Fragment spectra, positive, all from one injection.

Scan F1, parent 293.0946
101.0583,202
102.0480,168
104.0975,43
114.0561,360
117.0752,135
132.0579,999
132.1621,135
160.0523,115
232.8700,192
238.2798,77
Ion formula C10H17N2O8+; adduct and structure open. A better scan would help confirm this. tR 0.1 min.

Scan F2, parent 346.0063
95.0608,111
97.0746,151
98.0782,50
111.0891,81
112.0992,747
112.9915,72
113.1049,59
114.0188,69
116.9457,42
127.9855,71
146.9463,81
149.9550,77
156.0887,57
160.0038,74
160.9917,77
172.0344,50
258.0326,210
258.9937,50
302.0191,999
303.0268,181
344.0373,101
Mass differences fit CO2 to 302.0191. Low-mass fragments fit 114.0188 C4H4NO3+, 95.0608 C5H7N2+. No formula scored well. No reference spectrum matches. tR 0.1 min.

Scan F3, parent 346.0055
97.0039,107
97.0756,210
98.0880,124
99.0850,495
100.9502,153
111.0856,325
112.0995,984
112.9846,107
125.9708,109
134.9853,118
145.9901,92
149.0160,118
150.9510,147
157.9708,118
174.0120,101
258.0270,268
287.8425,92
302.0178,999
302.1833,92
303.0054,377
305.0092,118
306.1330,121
Mass differences fit CO2 to 302.0178. Low-mass fragments fit 97.0756 C5H9N2+. No formula scored well. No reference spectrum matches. tR 0.2 min.

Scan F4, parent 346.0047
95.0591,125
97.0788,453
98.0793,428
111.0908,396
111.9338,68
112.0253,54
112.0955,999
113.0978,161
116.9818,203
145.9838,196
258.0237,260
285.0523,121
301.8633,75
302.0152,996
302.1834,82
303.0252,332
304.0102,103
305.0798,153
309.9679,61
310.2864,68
Mass differences fit CO2 to 302.0152. Low-mass fragments fit 111.0908 C6H11N2+, 95.0591 C5H7N2+. No formula scored well. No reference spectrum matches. tR 0.2 min.

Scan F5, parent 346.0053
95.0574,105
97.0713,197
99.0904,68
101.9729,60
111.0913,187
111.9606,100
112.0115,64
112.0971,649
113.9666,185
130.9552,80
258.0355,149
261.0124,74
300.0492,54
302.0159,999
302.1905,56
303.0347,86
Mass differences fit CO2 to 302.0159. Low-mass fragments fit 111.0913 C6H11N2+, 99.0904 C5H11N2+. No formula scored well. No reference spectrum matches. tR 0.3 min.

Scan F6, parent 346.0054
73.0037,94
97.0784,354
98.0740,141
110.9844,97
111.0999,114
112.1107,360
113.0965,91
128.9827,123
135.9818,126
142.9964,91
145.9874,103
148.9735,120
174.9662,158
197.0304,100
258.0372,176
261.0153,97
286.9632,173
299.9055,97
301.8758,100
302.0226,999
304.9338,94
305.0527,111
Low-mass fragments fit 142.9964 C5H3O5+, 112.1107 C7H14N+. No formula scored well. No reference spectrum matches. tR 0.3 min.

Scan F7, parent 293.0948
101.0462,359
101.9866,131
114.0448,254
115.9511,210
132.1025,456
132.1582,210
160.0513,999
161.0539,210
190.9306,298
Ion formula C10H17N2O8+; adduct and structure open. A better scan would help confirm this. tR 0.3 min.

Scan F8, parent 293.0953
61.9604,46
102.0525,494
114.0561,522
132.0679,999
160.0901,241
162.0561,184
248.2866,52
Best ion formula, uncertain: C10H17N2O8+. A better scan would help confirm this. tR 0.4 min.

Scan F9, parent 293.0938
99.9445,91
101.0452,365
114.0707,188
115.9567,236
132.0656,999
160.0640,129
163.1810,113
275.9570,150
Best ion formula, uncertain: C10H17N2O8+. A better scan would help confirm this. tR 0.4 min.

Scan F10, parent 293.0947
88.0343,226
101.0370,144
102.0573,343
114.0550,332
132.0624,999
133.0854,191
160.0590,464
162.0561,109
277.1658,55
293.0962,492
Ion formula C10H17N2O8+; adduct and structure open. A better scan would help confirm this. tR 0.5 min.

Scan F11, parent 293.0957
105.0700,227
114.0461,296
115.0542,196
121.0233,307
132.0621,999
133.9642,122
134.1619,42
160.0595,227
Ion formula C10H17N2O8+; adduct and structure open. Likely class: Carboxylic acids and derivatives. tR 0.6 min.
Peaks:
105.0700 C8H9+ (C2H8N2O8 lost)
114.0461 C9H6+•
115.0542 C9H7+ (CH10N2O8 lost)
121.0233 C2H5N2O4+ (C8H12O4 lost)
160.0595 C6H10NO4+ (C4H7NO4 lost)

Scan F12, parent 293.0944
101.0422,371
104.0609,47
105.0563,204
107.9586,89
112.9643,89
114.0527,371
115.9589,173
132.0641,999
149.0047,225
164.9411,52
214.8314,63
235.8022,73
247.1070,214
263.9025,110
Tentatively EDTA, O=C(O)CN(CCN(CC(=O)O)CC(=O)O)CC(=O)O or a related isomer (C10H16N2O8, [M+H]+). tR 0.7 min.

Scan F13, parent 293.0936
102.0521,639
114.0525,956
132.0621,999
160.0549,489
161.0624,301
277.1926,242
Ion formula C10H17N2O8+; adduct and structure open. A better scan would help confirm this. tR 0.7 min.

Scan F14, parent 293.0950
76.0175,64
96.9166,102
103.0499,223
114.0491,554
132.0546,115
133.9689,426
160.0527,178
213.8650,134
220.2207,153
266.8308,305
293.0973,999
Ion formula C10H17N2O8+; adduct and structure open. A better scan would help confirm this. tR 0.8 min.

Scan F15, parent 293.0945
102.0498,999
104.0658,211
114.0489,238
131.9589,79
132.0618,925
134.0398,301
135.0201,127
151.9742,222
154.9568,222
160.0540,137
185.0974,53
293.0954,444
Ion formula C10H17N2O8+; adduct and structure open. Much of the strong signal is not assigned to this ion. tR 0.8 min.

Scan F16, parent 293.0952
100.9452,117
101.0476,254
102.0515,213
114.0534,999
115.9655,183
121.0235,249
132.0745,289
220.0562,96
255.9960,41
Tentatively EDTA, O=C(O)CN(CCN(CC(=O)O)CC(=O)O)CC(=O)O (C10H16N2O8, [M+H]+). Likely class: Carboxylic acids and derivatives. tR 0.8 min.
Possible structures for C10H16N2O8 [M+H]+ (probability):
0.53 EDTA, O=C(O)CN(CCN(CC(=O)O)CC(=O)O)CC(=O)O
0.47 something else
Peaks:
114.0534 C5H8NO2+ (C5H9NO6 lost)
121.0235 C2H5N2O4+ (C8H12O4 lost)

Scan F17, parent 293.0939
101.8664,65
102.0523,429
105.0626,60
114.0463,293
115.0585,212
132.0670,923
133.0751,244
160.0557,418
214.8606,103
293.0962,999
Tentatively EDTA, O=C(O)CN(CCN(CC(=O)O)CC(=O)O)CC(=O)O (C10H16N2O8, [M+H]+). Likely class: Carboxylic acids and derivatives. A better scan would help confirm this. tR 0.9 min.
Possible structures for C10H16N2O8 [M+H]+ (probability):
0.56 EDTA, O=C(O)CN(CCN(CC(=O)O)CC(=O)O)CC(=O)O
0.44 something else
Peaks:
114.0463 C9H6+•
132.0670 C8H8N2+•
133.0751 C8H9N2+ (C2H8O8 lost)
293.0962 C10H17N2O8+ (precursor)

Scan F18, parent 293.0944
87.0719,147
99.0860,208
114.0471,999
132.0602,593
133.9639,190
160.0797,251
[M+H]+ of C10H16N2O8, probably EDTA, O=C(O)CN(CCN(CC(=O)O)CC(=O)O)CC(=O)O. Much of the strong signal is not assigned to this ion. tR 1.0 min.

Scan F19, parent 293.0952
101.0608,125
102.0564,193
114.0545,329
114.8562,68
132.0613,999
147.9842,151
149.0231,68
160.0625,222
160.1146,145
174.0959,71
Best ion formula, uncertain: C10H17N2O8+. A better scan would help confirm this. Much of the strong signal is not assigned to this ion. tR 1.0 min.

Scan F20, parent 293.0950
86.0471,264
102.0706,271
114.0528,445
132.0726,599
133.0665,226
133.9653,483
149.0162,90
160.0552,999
Ion formula C10H17N2O8+; adduct and structure open. A better scan would help confirm this. Much of the strong signal is not assigned to this ion. tR 1.0 min.

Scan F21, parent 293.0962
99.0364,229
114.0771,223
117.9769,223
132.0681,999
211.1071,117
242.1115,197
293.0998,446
Tentatively EDTA, O=C(O)CN(CCN(CC(=O)O)CC(=O)O)CC(=O)O (C10H16N2O8, [M+H]+). tR 1.1 min.
Possible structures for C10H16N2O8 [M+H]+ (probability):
0.66 EDTA, O=C(O)CN(CCN(CC(=O)O)CC(=O)O)CC(=O)O
0.34 something else
Peaks:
117.9769 C2NO5+ (C8H17NO3 lost)
132.0681 C8H8N2+•

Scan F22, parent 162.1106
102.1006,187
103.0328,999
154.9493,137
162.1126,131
Best ion formula, uncertain: C7H16NO3+. A better scan would help confirm this. Much of the strong signal is not assigned to this ion. tR 1.3 min.

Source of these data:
Sample origin: Homo sapiens
Mass spectrometer: micrOTOF-Q II
Project: Study on the metabolomics and lipidomics approach of cells infected by SARS-CoV-2 virus
Repository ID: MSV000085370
